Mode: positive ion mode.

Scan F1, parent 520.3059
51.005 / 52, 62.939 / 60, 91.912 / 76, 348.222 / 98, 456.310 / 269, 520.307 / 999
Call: Tentative composition C27H47NNaO5S+. A better scan would help confirm this. RT = 261 s

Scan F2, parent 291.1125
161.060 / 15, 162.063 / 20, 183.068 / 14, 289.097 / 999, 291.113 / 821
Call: Tentative composition C18H15N2O2+. A better scan would help confirm this. RT = 262 s

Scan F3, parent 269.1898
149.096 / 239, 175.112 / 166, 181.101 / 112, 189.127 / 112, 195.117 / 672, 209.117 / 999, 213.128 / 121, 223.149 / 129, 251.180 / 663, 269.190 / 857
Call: Composition C19H25O+; not identified further. Confidence 1.00. RT = 263 s.
Peak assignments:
  149.096 C10H13O+
  175.112 C12H15O+
  181.101 C14H13+
  189.127 C13H17O+
  195.117 C15H15+
  213.128 C15H17O+
  223.149 C17H19+
  251.180 C19H23+
  269.190 C19H25O+ (precursor)

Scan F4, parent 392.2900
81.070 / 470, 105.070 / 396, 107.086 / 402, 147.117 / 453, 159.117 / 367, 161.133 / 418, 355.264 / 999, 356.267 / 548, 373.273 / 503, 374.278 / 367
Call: By mass alone: 161.133 C12H17+, 159.117 C12H15+, 147.117 C11H15+, 107.086 C8H11+, 105.070 C8H9+, 81.070 C6H9+. RT = 263 s

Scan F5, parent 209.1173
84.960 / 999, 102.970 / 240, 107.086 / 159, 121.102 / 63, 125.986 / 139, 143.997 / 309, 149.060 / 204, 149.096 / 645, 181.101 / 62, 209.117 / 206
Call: Composition C12H17O3+; not identified further. Much of the strong signal is not assigned to this ion. RT = 264 s

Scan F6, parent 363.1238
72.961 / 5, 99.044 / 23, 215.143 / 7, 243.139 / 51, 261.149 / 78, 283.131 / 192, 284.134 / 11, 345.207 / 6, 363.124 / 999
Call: Likely formula C17H24O5S ([M+Na]+, ion C17H24NaO5S+). Another ion of the same compound would help confirm this. Confidence 0.79. RT = 266 s.
Peak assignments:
  99.044 C5H7O2+
  261.149 C16H21O3+
  283.131 C16H20NaO3+
  363.124 C17H24NaO5S+ (precursor)

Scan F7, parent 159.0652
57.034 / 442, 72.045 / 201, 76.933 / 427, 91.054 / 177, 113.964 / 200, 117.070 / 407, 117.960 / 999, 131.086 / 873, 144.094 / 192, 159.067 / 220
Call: Tentative composition C7H11O4+. A better scan would help confirm this. RT = 266 s

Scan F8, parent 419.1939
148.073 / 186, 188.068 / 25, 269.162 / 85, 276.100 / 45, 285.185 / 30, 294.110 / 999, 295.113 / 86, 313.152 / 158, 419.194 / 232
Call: Likely formula C23H28N2O4 ([M+Na]+, ion C23H28N2NaO4+). Confidence 0.80. RT = 267 s.
Peak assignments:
  148.073 C7H11NNaO+
  269.162 C15H22N2NaO+
  276.100 C16H15NNaO2+
  294.110 C16H17NNaO3+
  313.152 C16H22N2NaO3+
  419.194 C23H28N2NaO4+ (precursor)

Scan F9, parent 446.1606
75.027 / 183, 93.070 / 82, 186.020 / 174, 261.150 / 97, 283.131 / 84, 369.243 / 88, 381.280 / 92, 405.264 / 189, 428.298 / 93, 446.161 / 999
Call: Composition C21H29NNaO6S+; not identified further. Another ion of the same compound would help confirm this. Confidence 0.96. RT = 267 s.
Peak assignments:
  75.027 C3H7S+
  93.070 C7H9+
  186.020 C5H9NNaO3S+
  261.150 C16H21O3+
  283.131 C16H20NaO3+
  446.161 C21H29NNaO6S+ (precursor)

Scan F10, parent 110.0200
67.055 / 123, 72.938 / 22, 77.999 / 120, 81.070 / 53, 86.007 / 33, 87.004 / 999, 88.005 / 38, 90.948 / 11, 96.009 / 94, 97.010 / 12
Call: Unknown. RT = 268 s

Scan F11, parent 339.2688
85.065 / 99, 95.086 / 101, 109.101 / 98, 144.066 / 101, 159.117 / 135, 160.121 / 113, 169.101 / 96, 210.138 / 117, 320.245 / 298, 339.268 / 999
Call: Composition C24H35O+; not identified further. A better scan would help confirm this. Confidence 0.96. RT = 269 s.
Peak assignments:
  85.065 C5H9O+
  95.086 C7H11+
  109.101 C8H13+
  159.117 C12H15+
  169.101 C13H13+
  339.268 C24H35O+ (precursor)

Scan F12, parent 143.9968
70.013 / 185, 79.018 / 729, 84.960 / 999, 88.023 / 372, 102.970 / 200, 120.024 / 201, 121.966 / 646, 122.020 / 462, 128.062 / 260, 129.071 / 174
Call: Reads as inorganic or metal-containing ion. A better scan would help confirm this. Confidence 0.78. RT = 269 s

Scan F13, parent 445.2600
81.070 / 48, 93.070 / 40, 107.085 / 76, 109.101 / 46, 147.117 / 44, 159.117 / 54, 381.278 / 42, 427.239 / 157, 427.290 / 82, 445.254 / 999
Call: By mass alone: 159.117 C12H15+, 147.117 C11H15+, 109.101 C8H13+, 107.085 C8H11+, 93.070 C7H9+, 81.070 C6H9+. RT = 270 s

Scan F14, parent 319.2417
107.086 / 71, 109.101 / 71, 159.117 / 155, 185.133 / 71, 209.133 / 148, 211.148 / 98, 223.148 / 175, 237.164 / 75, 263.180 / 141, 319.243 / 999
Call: Composition C24H31+; not identified further. A better scan would help confirm this. Confidence 0.90. RT = 270 s.
Peak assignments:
  107.086 C8H11+
  109.101 C8H13+
  159.117 C12H15+
  185.133 C14H17+
  209.133 C16H17+
  211.148 C16H19+
  223.148 C17H19+
  237.164 C18H21+
  263.180 C20H23+
  319.243 C24H31+ (precursor)

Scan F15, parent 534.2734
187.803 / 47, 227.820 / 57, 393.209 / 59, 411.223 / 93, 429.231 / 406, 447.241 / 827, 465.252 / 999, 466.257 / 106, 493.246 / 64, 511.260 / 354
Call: Candidate ion formulas, none certain: C25H44NO9S+ 0.32. RT = 273 s

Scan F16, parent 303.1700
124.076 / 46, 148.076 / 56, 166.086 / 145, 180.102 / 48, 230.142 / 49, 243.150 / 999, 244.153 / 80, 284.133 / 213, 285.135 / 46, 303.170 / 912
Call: [M+H]+ of C17H22N2O3; a weak lead is CCC1=C(C)C(=O)NC1=Cc1[nH]c(C)c(CCC(=O)O)c1C or something close to it. Likely class: Tetrapyrroles and derivatives. Confidence 0.51. RT = 273 s.
Ranked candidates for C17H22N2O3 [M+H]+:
  CCC1=C(C)C(=O)NC1=Cc1[nH]c(C)c(CCC(=O)O)c1C: 0.29
  CCC1=C(CC)C(=Cc2[nH]cc(CCC(=O)O)c2C)NC1=O: 0.05
  CCC1=C(C)C(=O)NC1=Cc1cc(C)c(CCCC(=O)O)[nH]1: 0.04
  none of these: 0.62
Peak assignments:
  124.076 C7H10NO+
  148.076 C9H10NO+
  166.086 C9H12NO2+
  180.102 C10H14NO2+
  243.150 C15H19N2O+
  303.170 C17H23N2O3+ (precursor)

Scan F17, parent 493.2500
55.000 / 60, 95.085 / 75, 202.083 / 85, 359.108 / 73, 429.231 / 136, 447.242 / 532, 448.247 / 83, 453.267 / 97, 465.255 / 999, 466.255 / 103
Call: Neutral losses: CO to 465.255. By mass alone: 95.085 C7H11+. RT = 274 s

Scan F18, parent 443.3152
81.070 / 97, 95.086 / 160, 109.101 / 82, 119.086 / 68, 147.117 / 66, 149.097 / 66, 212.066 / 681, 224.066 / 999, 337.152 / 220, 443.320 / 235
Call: Composition C28H43O4+; not identified further. A better scan would help confirm this. Much of the strong signal is not assigned to this ion. RT = 274 s

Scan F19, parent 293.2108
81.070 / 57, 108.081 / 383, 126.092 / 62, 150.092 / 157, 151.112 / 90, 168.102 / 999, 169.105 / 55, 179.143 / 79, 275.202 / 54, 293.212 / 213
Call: Composition C18H29O3+; not identified further. Much of the strong signal is not assigned to this ion. RT = 274 s

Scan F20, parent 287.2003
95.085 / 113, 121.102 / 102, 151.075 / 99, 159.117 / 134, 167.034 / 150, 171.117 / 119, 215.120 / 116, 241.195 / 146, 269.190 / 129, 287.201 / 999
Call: Composition C19H27O2+; not identified further. Confidence 0.99. RT = 274 s.
Peak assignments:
  95.085 C7H11+
  121.102 C9H13+
  151.075 C9H11O2+
  159.117 C12H15+
  171.117 C13H15+
  241.195 C18H25+
  269.190 C19H25O+
  287.201 C19H27O2+ (precursor)

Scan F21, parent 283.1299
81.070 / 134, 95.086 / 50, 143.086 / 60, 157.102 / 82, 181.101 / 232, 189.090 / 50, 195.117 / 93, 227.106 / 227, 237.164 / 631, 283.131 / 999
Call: Tentative composition C16H20NaO3+. Confidence 0.54. RT = 275 s.
Peak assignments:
  81.070 C6H9+
  95.086 C7H11+
  143.086 C11H11+
  157.102 C12H13+
  181.101 C14H13+
  189.090 C12H13O2+
  195.117 C15H15+
  227.106 C15H15O2+
  283.131 C16H20NaO3+ (precursor)

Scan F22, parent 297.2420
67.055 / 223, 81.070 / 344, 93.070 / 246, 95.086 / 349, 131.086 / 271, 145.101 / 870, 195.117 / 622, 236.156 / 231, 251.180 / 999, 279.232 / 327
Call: Composition C18H33O3+; not identified further. Confidence 0.92. RT = 276 s.
Peak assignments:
  67.055 C5H7+
  81.070 C6H9+
  93.070 C7H9+
  95.086 C7H11+
  131.086 C10H11+
  145.101 C11H13+
  279.232 C18H31O2+

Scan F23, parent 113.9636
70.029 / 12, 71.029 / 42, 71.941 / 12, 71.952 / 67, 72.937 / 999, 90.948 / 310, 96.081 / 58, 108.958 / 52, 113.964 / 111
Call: Reads as iron adduct ion (FeC2H4NO+). Confidence 0.97. RT = 278 s

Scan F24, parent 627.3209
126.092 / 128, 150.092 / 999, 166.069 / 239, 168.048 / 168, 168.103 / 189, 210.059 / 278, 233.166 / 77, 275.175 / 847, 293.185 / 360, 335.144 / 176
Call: Likely formula C33H46N4O6S ([M+H]+, ion C33H47N4O6S+). Confidence 0.81. RT = 278 s.
Peak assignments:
  126.092 C7H12NO+
  150.092 C9H12NO+
  166.069 C9H12NS+
  168.048 C8H10NOS+
  168.103 C9H14NO2+
  210.059 C10H12NO2S+
  233.166 C14H21N2O+
  275.175 C16H23N2O2+
  293.185 C16H25N2O3+

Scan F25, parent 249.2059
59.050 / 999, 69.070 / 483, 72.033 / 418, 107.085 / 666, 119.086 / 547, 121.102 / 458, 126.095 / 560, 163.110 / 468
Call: Tentative composition C13H29O4+. Confidence 0.71. RT = 279 s.
Ranked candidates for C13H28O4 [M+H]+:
  1,3-diethoxy-2,2-bis(ethoxymethyl)propane, CCOCC(COCC)(COCC)COCC: 0.06
  CC(C)C(CO)CCC(O)(CO)C(O)C(C)C (in silico): 0.04
  none of these: 0.90
Peak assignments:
  59.050 C3H7O+
  69.070 C5H9+
  107.085 C8H11+
  119.086 C9H11+
  121.102 C9H13+

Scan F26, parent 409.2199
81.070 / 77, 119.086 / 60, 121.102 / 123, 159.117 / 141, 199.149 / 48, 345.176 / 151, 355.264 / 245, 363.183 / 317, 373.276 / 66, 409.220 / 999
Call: Tentative composition C20H34NaO7+. A better scan would help confirm this. RT = 281 s

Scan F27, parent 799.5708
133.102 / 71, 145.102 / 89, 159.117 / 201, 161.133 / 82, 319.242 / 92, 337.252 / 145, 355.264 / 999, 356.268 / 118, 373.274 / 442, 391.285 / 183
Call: Tentative composition C48H79O9+. Another ion of the same compound would help confirm this. Confidence 0.66. RT = 282 s.
Peak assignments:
  133.102 C10H13+
  145.102 C11H13+
  159.117 C12H15+
  161.133 C12H17+
  319.242 C24H31+
  337.252 C24H33O+
  355.264 C24H35O2+
  373.274 C24H37O3+
  391.285 C24H39O4+

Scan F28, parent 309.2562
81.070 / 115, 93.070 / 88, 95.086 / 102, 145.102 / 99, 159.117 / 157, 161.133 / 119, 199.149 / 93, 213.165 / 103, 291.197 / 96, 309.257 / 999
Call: By mass alone: 161.133 C12H17+, 159.117 C12H15+, 145.102 C11H13+, 95.086 C7H11+, 93.070 C7H9+, 81.070 C6H9+. RT = 282 s

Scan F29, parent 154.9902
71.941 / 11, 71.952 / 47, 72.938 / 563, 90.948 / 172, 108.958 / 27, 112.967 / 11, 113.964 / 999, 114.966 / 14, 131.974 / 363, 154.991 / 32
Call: Reads as inorganic or metal-containing ion. Confidence 0.80. RT = 285 s

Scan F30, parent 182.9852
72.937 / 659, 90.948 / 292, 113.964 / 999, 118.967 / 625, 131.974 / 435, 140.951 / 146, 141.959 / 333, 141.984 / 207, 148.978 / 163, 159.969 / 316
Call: Reads as inorganic or metal-containing ion. Confidence 0.80. RT = 287 s

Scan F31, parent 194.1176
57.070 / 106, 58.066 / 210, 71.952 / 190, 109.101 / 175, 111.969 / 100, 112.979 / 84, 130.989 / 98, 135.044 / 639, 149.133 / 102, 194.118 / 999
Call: Likely formula C11H16NO2 ([M]+, ion C11H16NO2+). Confidence 0.80. RT = 287 s.
Ranked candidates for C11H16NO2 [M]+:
  (4-carboxyphenyl)methyl-trimethylazanium, C[N+](C)(C)Cc1ccc(C(=O)O)cc1: 0.46
  none of these: 0.54
Peak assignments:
  57.070 C4H9+
  58.066 C3H8N+
  109.101 C8H13+
  135.044 C8H7O2+
  194.118 C11H16NO2+ (precursor)

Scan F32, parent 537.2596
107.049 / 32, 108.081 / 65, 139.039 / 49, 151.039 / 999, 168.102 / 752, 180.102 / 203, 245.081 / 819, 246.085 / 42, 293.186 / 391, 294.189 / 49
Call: Candidate ion formulas, none certain: C30H37N2O7+ 0.52. If C30H37N2O7+: fragments: 293.186 C16H25N2O3+, 245.081 C14H13O4+, 180.102 C10H14NO2+, 168.102 C9H14NO2+, 151.039 C8H7O3+, 139.039 C7H7O3+, 108.081 C7H10N+. RT = 288 s

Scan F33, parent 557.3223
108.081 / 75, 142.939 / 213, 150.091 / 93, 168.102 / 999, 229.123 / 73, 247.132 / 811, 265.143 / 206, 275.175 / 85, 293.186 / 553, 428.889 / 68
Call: Candidate ion formulas, none certain: C31H45N2O7+ 0.48; C26H50N2NaO7S+ 0.13. By mass alone: 150.091 C9H12NO+, 108.081 C7H10N+. RT = 289 s

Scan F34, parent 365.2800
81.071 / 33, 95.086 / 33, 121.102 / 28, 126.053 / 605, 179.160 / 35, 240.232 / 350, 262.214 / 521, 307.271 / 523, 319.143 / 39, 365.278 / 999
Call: By mass alone: 95.086 C7H11+, 81.071 C6H9+. RT = 294 s

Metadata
Species: Rattus norvegicus
Acquired on: Q Exactive
Preparation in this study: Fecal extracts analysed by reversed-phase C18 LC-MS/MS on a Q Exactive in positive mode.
Run details: material: feces; setting: normal light-dark cycle; treatment: prebiotic diet
Data set: ONR Primary - Rat - fecal
